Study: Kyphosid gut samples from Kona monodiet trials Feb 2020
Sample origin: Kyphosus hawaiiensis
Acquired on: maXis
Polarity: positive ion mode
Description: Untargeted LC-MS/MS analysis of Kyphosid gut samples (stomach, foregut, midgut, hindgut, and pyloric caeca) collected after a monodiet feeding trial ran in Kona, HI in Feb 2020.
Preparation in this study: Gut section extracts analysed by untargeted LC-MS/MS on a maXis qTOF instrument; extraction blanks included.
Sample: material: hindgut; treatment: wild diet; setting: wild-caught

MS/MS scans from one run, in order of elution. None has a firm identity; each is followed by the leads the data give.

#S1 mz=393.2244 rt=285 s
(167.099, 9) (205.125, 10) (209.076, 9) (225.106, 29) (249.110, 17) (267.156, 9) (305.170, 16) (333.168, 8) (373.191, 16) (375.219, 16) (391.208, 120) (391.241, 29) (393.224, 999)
Ion C20H34NaO6+, likely [M+Na]+ of C20H34O6; structure open.

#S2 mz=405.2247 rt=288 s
(225.104, 41) (227.055, 39)[C10H11O6+] (343.223, 46)[C20H32NaO3+] (359.223, 135) (387.215, 184)[C21H32NaO5+] (403.206, 47) (405.224, 999)[C21H34NaO6+ precursor]
Best ion formula, uncertain: C21H34NaO6+.

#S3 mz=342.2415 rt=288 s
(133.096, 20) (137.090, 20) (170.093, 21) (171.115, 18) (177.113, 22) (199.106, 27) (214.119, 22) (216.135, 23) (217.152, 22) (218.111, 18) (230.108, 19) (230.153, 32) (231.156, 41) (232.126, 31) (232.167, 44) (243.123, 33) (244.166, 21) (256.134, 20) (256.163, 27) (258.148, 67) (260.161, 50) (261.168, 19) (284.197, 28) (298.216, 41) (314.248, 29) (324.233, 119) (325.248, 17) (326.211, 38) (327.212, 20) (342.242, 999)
The ion is C22H32NO2+. A better scan would help confirm this.

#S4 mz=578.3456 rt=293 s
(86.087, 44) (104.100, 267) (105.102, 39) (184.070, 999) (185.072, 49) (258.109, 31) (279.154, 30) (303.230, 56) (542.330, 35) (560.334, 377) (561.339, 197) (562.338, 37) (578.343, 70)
Best ion formula, uncertain: C28H53NO9P+.

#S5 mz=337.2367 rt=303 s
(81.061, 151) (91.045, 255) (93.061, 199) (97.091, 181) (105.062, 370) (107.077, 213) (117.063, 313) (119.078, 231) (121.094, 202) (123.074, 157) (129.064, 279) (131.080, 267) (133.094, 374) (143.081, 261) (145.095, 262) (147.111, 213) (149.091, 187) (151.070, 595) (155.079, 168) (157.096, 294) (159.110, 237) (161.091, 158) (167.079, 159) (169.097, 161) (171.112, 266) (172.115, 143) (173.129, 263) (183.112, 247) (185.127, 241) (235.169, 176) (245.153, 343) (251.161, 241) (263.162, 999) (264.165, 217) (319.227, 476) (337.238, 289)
Best ion formula, uncertain: C20H33O4+. A better scan would help confirm this. Some main peaks are unassigned, so the spectrum may be mixed.

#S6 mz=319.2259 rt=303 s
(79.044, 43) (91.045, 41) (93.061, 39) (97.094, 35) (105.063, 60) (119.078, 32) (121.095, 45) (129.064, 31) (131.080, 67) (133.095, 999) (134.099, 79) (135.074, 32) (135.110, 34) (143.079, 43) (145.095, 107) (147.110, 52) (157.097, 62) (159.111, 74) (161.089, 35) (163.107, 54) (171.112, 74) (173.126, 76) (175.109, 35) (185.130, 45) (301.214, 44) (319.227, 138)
Best ion formula, uncertain: C20H31O3+. A better scan would help confirm this. Some main peaks are unassigned, so the spectrum may be mixed.

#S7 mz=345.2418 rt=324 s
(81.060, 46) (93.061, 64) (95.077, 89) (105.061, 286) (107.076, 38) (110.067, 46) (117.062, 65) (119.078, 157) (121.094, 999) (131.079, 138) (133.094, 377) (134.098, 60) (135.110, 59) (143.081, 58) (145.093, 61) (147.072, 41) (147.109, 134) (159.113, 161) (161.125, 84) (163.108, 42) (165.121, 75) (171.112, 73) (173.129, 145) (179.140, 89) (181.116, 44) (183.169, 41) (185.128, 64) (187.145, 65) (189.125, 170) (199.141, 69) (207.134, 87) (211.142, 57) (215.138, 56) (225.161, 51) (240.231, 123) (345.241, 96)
The ion is C22H33O3+. A better scan would help confirm this. Some main peaks are unassigned, so the spectrum may be mixed.

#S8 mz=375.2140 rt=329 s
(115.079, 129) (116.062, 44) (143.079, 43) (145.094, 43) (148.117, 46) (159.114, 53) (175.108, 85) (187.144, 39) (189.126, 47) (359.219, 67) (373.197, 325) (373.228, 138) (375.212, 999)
Best ion formula, uncertain: C20H32NaO5+.

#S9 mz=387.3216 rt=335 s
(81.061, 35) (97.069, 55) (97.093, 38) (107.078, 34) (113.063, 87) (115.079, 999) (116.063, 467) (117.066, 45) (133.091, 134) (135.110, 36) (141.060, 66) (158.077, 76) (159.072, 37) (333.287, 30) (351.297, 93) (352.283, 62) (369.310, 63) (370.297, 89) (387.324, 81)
The ion is C21H43N2O4+. A better scan would help confirm this. Some main peaks are unassigned, so the spectrum may be mixed.

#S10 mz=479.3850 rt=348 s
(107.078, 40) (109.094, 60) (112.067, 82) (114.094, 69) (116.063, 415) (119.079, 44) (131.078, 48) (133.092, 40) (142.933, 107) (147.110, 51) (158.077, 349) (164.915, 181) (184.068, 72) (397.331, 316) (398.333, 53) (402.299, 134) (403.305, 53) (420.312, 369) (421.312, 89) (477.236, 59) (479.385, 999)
Best ion formula, uncertain: C28H51N2O4+. A better scan would help confirm this.

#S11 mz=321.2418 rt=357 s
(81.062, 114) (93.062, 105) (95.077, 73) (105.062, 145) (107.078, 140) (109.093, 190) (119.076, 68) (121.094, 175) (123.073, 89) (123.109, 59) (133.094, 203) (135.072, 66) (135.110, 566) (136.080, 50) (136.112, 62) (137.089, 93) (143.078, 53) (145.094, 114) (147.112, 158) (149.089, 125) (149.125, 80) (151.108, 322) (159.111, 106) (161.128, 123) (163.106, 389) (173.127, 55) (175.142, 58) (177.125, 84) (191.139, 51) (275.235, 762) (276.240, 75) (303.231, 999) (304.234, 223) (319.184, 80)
The ion is C20H33O3+. A better scan would help confirm this. Some main peaks are unassigned, so the spectrum may be mixed.

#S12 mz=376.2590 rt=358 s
(125.065, 23) (126.048, 21) (191.113, 10) (208.142, 64) (209.126, 197) (210.107, 13) (210.130, 27) (218.126, 74) (219.109, 20) (274.191, 22)[C16H24N3O+] (275.173, 124) (276.178, 11) (292.202, 266)[C16H26N3O2+] (293.185, 176)[C16H25N2O3+] (294.186, 47) (302.185, 325)[C17H24N3O2+] (303.188, 45) (304.196, 13) (343.229, 10) (358.248, 30)[C21H32N3O2+] (376.259, 999)[C21H34N3O3+ precursor]
Tentatively CC(C)(C)C(=O)Nc1cc(NC(=O)C(C)(C)C)cc(NC(=O)C(C)(C)C)c1 (C21H33N3O3, [M+H]+). A better scan would help confirm this.
Ranked candidates for C21H33N3O3 [M+H]+: CC(C)(C)C(=O)Nc1cc(NC(=O)C(C)(C)C)cc(NC(=O)C(C)(C)C)c1 0.69; other 0.31

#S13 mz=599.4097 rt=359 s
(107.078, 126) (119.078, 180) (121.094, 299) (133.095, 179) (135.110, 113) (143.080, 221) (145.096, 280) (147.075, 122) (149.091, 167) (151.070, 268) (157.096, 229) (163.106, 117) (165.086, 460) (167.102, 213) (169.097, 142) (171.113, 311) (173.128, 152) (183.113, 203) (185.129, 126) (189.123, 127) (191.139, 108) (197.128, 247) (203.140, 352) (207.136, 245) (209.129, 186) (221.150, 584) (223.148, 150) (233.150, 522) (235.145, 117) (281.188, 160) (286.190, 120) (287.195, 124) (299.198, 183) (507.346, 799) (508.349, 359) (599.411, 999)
Best ion formula, uncertain: C40H55O4+. A better scan would help confirm this. Some main peaks are unassigned, so the spectrum may be mixed.

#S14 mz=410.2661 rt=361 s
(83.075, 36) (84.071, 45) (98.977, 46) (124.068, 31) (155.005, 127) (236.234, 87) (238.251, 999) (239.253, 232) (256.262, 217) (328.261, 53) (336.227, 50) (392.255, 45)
Best ion formula, uncertain: C19H41NO6P+. A better scan would help confirm this.

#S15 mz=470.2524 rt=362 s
(88.030, 75) (95.077, 51) (98.976, 76) (104.100, 85) (106.045, 46) (155.005, 153) (164.916, 54) (184.070, 268) (285.241, 999)[C17H33O3+] (286.246, 156) (342.240, 47)[C15H37NO5P+] (365.208, 78)[C17H34O6P+] (399.244, 64) (452.279, 58) (468.312, 55) (468.365, 62)
The ion is C20H41NO9P+. A better scan would help confirm this.
